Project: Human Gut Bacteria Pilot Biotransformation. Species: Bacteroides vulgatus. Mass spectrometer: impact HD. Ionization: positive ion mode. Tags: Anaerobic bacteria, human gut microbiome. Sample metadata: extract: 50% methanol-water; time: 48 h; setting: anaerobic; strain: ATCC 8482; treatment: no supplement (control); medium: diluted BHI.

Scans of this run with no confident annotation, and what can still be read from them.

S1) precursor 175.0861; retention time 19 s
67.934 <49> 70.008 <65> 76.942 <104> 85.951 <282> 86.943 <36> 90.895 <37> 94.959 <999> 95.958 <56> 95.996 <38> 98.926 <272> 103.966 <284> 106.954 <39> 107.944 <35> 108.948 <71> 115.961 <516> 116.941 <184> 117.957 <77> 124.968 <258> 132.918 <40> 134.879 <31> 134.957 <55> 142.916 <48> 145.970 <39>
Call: Reads as inorganic or metal-containing ion.

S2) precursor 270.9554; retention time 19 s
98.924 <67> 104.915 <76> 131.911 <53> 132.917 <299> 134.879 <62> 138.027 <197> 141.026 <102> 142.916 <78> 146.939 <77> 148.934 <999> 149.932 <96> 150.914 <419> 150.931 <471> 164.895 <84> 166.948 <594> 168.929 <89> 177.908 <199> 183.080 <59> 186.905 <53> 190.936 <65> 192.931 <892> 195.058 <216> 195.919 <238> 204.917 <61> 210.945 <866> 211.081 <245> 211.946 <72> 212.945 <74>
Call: Reads as inorganic or metal-containing ion.

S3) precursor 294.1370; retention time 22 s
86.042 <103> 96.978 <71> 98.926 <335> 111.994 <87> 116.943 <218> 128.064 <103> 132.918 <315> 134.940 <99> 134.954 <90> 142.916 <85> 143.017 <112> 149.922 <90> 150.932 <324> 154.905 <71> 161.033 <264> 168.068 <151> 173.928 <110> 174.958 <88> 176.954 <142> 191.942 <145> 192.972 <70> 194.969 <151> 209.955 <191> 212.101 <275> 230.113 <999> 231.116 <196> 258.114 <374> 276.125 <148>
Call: Mass differences fit H2O to 276.125, 2 H2O to 258.114.

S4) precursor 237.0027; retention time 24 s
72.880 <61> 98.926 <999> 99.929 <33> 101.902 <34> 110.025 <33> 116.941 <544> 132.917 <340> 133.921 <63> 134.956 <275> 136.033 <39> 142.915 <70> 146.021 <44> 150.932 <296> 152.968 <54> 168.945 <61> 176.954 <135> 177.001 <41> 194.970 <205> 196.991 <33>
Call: Reads as inorganic or metal-containing ion.

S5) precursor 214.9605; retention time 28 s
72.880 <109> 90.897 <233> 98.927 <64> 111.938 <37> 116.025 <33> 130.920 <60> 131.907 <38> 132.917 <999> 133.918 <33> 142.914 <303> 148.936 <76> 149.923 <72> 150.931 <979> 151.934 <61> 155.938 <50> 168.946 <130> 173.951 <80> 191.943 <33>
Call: Reads as inorganic or metal-containing ion.

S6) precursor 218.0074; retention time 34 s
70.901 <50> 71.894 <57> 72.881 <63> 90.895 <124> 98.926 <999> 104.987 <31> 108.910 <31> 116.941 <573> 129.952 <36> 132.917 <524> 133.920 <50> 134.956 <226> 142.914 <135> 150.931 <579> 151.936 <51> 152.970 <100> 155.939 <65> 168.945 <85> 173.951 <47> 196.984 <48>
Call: Reads as inorganic or metal-containing ion.

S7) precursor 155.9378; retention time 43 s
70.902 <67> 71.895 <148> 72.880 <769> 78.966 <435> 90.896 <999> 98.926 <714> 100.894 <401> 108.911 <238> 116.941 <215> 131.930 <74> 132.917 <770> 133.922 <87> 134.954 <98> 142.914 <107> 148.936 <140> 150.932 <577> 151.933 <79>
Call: Reads as inorganic or metal-containing ion.

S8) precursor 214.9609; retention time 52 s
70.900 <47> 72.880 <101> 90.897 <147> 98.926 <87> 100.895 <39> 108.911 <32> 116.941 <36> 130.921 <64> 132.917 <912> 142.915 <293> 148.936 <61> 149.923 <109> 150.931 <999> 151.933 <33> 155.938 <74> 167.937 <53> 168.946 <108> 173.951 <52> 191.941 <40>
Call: Reads as inorganic or metal-containing ion.
